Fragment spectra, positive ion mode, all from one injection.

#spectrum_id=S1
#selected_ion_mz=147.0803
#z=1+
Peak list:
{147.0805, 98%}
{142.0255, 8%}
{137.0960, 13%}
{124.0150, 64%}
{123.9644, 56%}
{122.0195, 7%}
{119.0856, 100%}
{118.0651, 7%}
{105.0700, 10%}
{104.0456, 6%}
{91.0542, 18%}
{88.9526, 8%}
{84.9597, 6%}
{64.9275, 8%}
The ion is C10H11O+. Observed at 2.9 min.

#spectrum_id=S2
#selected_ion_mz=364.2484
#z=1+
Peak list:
{290.8745, 47%}
{269.1525, 19%} C18H21O2+
{241.1582, 27%}
{226.1352, 47%}
{211.1117, 19%}
{209.1332, 18%}
{185.0962, 100%} C13H13O+
{179.1068, 27%} C11H15O2+
{149.0962, 19%} C10H13O+
{133.1009, 19%} C10H13+
{122.0811, 69%}
{104.0706, 25%}
{95.0855, 18%} C7H11+
{57.0703, 19%} C4H9+
Tentative composition C21H34NO4+. Confidence 0.81. Observed at 3.0 min.

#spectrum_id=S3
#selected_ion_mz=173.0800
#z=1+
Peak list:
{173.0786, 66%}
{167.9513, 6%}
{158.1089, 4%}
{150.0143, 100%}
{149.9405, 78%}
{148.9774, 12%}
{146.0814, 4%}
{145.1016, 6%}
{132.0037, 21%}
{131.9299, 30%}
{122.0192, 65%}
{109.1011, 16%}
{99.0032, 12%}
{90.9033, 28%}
No annotation. Observed at 2.8 min.

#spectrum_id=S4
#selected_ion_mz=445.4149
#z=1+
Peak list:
{445.4152, 27%} precursor
{360.3267, 8%} C24H42NO+
{306.2787, 4%} C20H36NO+
{147.1171, 6%} C11H15+
{141.1471, 3%}
{140.1434, 100%} C9H18N+
{133.1013, 4%} C10H13+
{109.1014, 3%}
{107.0855, 3%}
{105.0697, 5%} C8H9+
{95.0856, 3%}
{72.0811, 51%} C4H10N+
{70.0655, 6%} C4H8N+
{69.0702, 14%} C5H9+
[M+H]+ of C29H52N2O; best candidate, uncertain: CC(C)=CCNCCCCN(CC=C(C)C)CC1C(C)=CCC2C(C)(C)C(O)CCC12C. Confidence 0.56. Observed at 2.8 min.
Structure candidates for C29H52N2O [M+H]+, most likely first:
CC(C)=CCNCCCCN(CC=C(C)C)CC1C(C)=CCC2C(C)(C)C(O)CCC12C 0.56
other 0.44

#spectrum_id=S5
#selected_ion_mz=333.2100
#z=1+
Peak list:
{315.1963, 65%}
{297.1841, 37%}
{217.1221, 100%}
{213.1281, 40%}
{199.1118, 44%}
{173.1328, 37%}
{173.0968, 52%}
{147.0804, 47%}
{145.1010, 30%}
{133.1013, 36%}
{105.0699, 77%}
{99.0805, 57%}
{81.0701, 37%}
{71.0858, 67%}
Fragments with one fitting formula: 173.1328 C13H17+, 145.1010 C11H13+, 133.1013 C10H13+, 105.0699 C8H9+, 99.0805 C6H11O+, 81.0701 C6H9+, 71.0858 C5H11+. Observed at 3.2 min.

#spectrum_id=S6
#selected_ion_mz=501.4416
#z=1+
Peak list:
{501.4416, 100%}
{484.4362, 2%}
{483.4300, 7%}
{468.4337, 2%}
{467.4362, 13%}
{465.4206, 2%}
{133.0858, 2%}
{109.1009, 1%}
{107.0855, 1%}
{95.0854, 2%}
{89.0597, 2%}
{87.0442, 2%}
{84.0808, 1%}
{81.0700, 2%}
The ion is C32H57N2O2+. Observed at 3.1 min.

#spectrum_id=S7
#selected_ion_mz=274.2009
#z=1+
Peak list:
{274.2014, 71%} precursor
{256.1912, 17%} C14H26NO3+
{254.2117, 45%}
{232.9273, 29%}
{212.1651, 100%} C12H22NO2+
{211.1331, 39%} C12H19O3+
{199.1117, 10%}
{197.1184, 56%}
{179.1067, 39%} C11H15O2+
{133.1012, 14%} C10H13+
{127.1118, 43%} C8H15O+
{109.1014, 60%} C8H13+
{84.9596, 11%}
{74.0966, 28%} C4H12N+
Tentative composition C14H28NO4+. Confidence 0.88. Observed at 2.8 min.

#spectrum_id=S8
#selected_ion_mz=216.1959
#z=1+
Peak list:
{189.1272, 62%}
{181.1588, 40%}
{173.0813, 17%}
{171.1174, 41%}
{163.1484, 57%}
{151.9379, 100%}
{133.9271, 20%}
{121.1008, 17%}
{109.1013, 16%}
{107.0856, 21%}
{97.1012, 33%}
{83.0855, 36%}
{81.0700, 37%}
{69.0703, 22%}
C12H26NO2+; most likely C12H22O2 as [M+NH4]+. No structure assigned. Observed at 2.9 min.

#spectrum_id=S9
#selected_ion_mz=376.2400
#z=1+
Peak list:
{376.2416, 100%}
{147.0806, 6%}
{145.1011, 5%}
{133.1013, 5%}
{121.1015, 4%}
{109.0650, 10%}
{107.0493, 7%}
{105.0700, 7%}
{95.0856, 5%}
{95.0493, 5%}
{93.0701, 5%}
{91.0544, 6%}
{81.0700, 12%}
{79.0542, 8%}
Fragments with one fitting formula: 145.1011 C11H13+, 133.1013 C10H13+, 121.1015 C9H13+, 109.0650 C7H9O+, 107.0493 C7H7O+, 105.0700 C8H9+, 95.0856 C7H11+, 95.0493 C6H7O+, 93.0701 C7H9+, 91.0544 C7H7+, 81.0700 C6H9+, 79.0542 C6H7+. Observed at 3.0 min.

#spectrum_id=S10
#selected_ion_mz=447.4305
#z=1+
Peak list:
{362.3427, 7%} C24H44NO+
{308.2942, 4%}
{186.0759, 7%}
{159.1169, 7%} C12H15+
{156.0660, 7%}
{141.1467, 7%}
{140.1433, 100%} C9H18N+
{132.0656, 4%}
{109.1011, 8%} C8H13+
{95.0855, 8%} C7H11+
{81.0700, 11%} C6H9+
{72.0810, 52%} C4H10N+
{70.0655, 7%} C4H8N+
{69.0701, 15%} C5H9+
C29H55N2O+; most likely C29H54N2O as [M+H]+. No structure assigned. Confidence 0.90. Observed at 3.0 min.

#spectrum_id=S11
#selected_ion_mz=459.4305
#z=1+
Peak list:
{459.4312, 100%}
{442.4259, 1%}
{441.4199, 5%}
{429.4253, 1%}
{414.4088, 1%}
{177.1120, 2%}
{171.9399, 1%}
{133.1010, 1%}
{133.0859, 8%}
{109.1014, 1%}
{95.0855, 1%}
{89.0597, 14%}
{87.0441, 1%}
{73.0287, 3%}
Neutral losses: H2O to 441.4199. Fragments with one fitting formula: 133.1010 C10H13+, 95.0855 C7H11+, 89.0597 C4H9O2+, 87.0441 C4H7O2+, 73.0287 C3H5O2+. Observed at 2.9 min.

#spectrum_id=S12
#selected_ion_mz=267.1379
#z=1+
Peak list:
{267.1367, 100%} precursor
{252.1142, 31%} C17H16O2+•
{249.8499, 8%}
{249.1472, 9%}
{239.1443, 20%} C17H19O+
{225.1274, 72%} C16H17O+
{224.1195, 26%} C16H16O+•
{221.1316, 8%} C17H17+
{210.1041, 20%} C15H14O+•
{209.0961, 16%} C15H13O+
{185.0960, 41%} C13H13O+
{133.0859, 26%}
{89.0598, 59%}
{73.0286, 59%} C3H5O2+
Tentative composition C18H19O2+. Confidence 0.65. Observed at 3.1 min.

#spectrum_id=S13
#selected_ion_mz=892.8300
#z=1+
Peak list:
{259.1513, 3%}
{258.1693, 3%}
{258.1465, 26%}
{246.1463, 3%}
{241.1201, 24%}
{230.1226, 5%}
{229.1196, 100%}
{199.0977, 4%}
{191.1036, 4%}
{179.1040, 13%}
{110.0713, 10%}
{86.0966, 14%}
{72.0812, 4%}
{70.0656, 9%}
Fragments with one fitting formula: 110.0713 C5H8N3+, 86.0966 C5H12N+, 70.0656 C4H8N+. Observed at 2.8 min.

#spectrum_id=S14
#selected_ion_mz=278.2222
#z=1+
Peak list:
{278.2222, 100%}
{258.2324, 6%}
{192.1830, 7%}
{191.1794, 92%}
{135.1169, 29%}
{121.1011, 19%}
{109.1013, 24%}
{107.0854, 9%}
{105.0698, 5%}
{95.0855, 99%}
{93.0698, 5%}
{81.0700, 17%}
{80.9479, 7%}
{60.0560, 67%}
Formula candidates: C16H28N3O+ (score 0.34, explains 82%). Fragments with one fitting formula: 135.1169 C10H15+, 121.1011 C9H13+, 109.1013 C8H13+, 107.0854 C8H11+, 105.0698 C8H9+, 95.0855 C7H11+, 81.0700 C6H9+. Observed at 3.2 min.

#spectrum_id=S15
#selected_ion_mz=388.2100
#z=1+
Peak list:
{371.2284, 18%}
{328.8918, 15%}
{201.1276, 30%} C14H17O+
{186.0762, 46%} C8H12NO4+
{177.1123, 20%}
{173.1326, 16%} C13H17+
{159.1171, 43%} C12H15+
{156.0656, 80%} C7H10NO3+
{147.0810, 11%} C10H11O+
{146.0811, 22%} C6H12NO3+
{133.1009, 21%} C10H13+
{133.0859, 61%}
{89.0597, 100%}
{60.0563, 10%}
C22H30NO5+; most likely C22H29NO5 as [M+H]+. No structure assigned. Confidence 0.83. Observed at 3.2 min.

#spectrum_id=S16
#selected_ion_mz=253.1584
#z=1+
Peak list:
{253.1584, 62%} precursor
{235.1482, 16%} C18H19+
{220.1247, 16%} C17H16+•
{211.1483, 89%} C16H19+
{211.1121, 20%} C15H15O+
{210.1404, 16%} C16H18+•
{209.1323, 22%} C16H17+
{195.1169, 25%} C15H15+
{169.1015, 33%} C13H13+
{131.0702, 14%}
{119.0857, 13%} C9H11+
{103.0391, 15%}
{95.0485, 10%} C6H7O+
{87.0441, 100%}
The ion is C18H21O+. Confidence 0.98. Observed at 3.2 min.

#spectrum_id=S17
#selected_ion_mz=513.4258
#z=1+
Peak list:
{149.1326, 5%} C11H17+
{137.1325, 5%} C10H17+
{135.1168, 13%} C10H15+
{132.1019, 100%} C6H14NO2+
{109.1012, 5%} C8H13+
{107.0855, 4%} C8H11+
{99.0804, 4%} C6H11O+
{97.1012, 12%} C7H13+
{95.0855, 15%} C7H11+
{86.0965, 64%} C5H12N+
{83.0856, 9%} C6H11+
{81.0700, 13%} C6H9+
{69.0702, 8%} C5H9+
{55.0547, 5%} C4H7+
C29H57N2O5+; most likely C29H56N2O5 as [M+H]+. No structure assigned. Confidence 0.82. Observed at 3.2 min.

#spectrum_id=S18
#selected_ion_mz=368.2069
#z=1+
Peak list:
{332.1846, 13%} C19H26NO4+
{229.1225, 28%}
{201.1275, 27%} C14H17O+
{186.1039, 11%} C13H14O+•
{173.1326, 22%} C13H17+
{159.1173, 6%} C12H15+
{150.0768, 9%} C5H12NO4+
{140.0687, 8%}
{132.0657, 35%} C5H10NO3+
{122.0812, 100%} C4H12NO3+
{104.0706, 47%} C4H10NO2+
{100.0762, 6%} C5H10NO+
{86.0605, 7%} C4H8NO+
{59.0497, 10%} C3H7O+
C19H30NO6+; most likely C19H29NO6 as [M+H]+. No structure assigned. Confidence 0.84. Observed at 2.8 min.

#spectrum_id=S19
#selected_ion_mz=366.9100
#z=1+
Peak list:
{366.9111, 52%} precursor
{334.8846, 23%} C7H2BrCl2N6O+
{293.8756, 3%}
{292.8737, 100%}
{244.1073, 2%}
{214.9640, 2%}
{213.9559, 6%}
{212.9652, 2%}
{211.9581, 6%}
{207.0764, 2%}
{149.0600, 3%}
{121.0646, 4%}
{84.0444, 5%} C4H6NO+
{82.0289, 3%}
Tentative composition C8H6BrCl2N6O2+. Confidence 0.51. Observed at 2.9 min.

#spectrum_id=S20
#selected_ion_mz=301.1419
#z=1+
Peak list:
{301.1412, 24%} precursor
{283.1745, 21%}
{241.1215, 18%} C16H17O2+
{223.1120, 32%} C16H15O+
{208.0879, 17%}
{201.0909, 43%} C13H13O2+
{195.1168, 27%} C15H15+
{180.0931, 22%} C14H12+•
{179.0703, 100%} C10H11O3+
{151.0754, 27%} C9H11O2+
{133.0861, 27%}
{121.0647, 18%} C8H9O+
{107.0491, 22%} C7H7O+
{89.0597, 66%}
Tentative composition C16H22NaO4+. Another ion of the same compound would help confirm this. Confidence 0.72. Observed at 3.0 min.

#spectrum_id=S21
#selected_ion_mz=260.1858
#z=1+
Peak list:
{232.1696, 6%}
{216.1749, 21%}
{173.1329, 6%}
{171.1165, 6%} C13H15+
{123.1165, 6%} C9H15+
{120.0808, 7%}
{119.0852, 7%} C9H11+
{109.1015, 6%} C8H13+
{105.0699, 100%} C8H9+
{95.0853, 9%} C7H11+
{81.0699, 8%} C6H9+
{71.0495, 7%} C4H7O+
{69.0703, 15%} C5H9+
{67.0545, 8%} C5H7+
C13H26NO4+; most likely C13H22O4 as [M+NH4]+. No structure assigned. This scan alone may not settle the call. Confidence 0.74. Observed at 2.8 min.

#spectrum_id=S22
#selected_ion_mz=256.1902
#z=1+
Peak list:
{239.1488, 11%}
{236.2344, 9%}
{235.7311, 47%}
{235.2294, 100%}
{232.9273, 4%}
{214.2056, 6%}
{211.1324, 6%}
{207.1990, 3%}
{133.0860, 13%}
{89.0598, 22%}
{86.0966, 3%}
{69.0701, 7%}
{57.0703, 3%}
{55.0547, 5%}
The ion is C14H26NO3+. This scan alone may not settle the call. Much of the strong signal is not assigned to this ion. Observed at 3.1 min.

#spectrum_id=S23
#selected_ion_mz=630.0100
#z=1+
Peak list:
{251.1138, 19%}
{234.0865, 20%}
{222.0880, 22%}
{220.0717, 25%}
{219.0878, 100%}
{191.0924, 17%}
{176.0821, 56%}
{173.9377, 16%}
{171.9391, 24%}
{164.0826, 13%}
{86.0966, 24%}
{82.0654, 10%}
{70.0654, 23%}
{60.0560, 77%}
Fragments with one fitting formula: 86.0966 C5H12N+, 82.0654 C5H8N+, 70.0654 C4H8N+. Observed at 2.7 min.

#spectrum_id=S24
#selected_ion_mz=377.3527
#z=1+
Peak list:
{377.3529, 100%} precursor
{269.0170, 35%}
{157.1700, 25%} C9H21N2+
{147.1168, 21%} C11H15+
{140.1432, 22%} C9H18N+
{133.1010, 17%} C10H13+
{109.1011, 14%} C8H13+
{107.0856, 15%} C8H11+
{105.0699, 14%} C8H9+
{96.0807, 39%} C6H10N+
{95.0855, 17%} C7H11+
{72.0811, 58%} C4H10N+
{70.0655, 18%} C4H8N+
{69.0701, 12%} C5H9+
C24H45N2O+; most likely C24H44N2O as [M+H]+. No structure assigned. Confidence 0.89. Observed at 2.8 min.

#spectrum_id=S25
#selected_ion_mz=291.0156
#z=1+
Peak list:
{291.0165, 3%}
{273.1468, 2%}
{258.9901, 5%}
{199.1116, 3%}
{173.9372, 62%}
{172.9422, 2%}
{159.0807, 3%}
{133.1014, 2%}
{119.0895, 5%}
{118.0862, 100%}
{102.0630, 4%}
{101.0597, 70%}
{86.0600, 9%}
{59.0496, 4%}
Fragments with one fitting formula: 86.0600 C4H8NO+. Observed at 2.8 min.

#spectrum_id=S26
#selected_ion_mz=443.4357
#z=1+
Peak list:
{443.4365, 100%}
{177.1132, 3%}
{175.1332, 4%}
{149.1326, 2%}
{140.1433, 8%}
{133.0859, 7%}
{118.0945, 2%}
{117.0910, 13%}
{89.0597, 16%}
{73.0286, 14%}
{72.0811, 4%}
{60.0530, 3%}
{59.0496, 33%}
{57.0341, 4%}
Fragments with one fitting formula: 149.1326 C11H17+, 140.1433 C9H18N+, 89.0597 C4H9O2+, 73.0286 C3H5O2+, 72.0811 C4H10N+, 59.0496 C3H7O+, 57.0341 C3H5O+. Observed at 3.0 min.

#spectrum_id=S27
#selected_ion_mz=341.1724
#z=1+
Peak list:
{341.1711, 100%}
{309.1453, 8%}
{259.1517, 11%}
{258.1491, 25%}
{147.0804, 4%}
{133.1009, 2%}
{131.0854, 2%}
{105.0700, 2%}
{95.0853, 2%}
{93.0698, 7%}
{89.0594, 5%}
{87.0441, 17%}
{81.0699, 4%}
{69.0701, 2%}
Fragments with one fitting formula: 133.1009 C10H13+, 131.0854 C10H11+, 105.0700 C8H9+, 95.0853 C7H11+, 93.0698 C7H9+, 89.0594 C4H9O2+, 87.0441 C4H7O2+, 81.0699 C6H9+, 69.0701 C5H9+. Observed at 3.0 min.

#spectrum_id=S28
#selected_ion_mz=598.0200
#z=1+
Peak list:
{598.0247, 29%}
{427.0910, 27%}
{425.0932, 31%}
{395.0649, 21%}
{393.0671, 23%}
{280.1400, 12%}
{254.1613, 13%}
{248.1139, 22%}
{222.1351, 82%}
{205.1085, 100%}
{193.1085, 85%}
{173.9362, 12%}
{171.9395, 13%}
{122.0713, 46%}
Fragments with one fitting formula: 122.0713 C6H8N3+. Observed at 2.8 min.

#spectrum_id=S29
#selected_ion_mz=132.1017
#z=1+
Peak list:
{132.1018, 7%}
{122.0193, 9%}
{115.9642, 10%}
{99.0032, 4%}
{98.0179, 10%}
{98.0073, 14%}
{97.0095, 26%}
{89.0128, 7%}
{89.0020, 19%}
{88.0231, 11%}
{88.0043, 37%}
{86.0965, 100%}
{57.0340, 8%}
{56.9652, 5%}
C6H14NO2+; most likely C6H13NO2 as [M+H]+. No structure assigned. Observed at 3.2 min.

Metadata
Source given for the study: environmental samples
Mass spectrometer: Q Exactive
Preparation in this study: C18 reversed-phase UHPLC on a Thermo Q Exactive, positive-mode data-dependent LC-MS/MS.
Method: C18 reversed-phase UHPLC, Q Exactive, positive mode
Dataset: EMP 500 Metabolomics
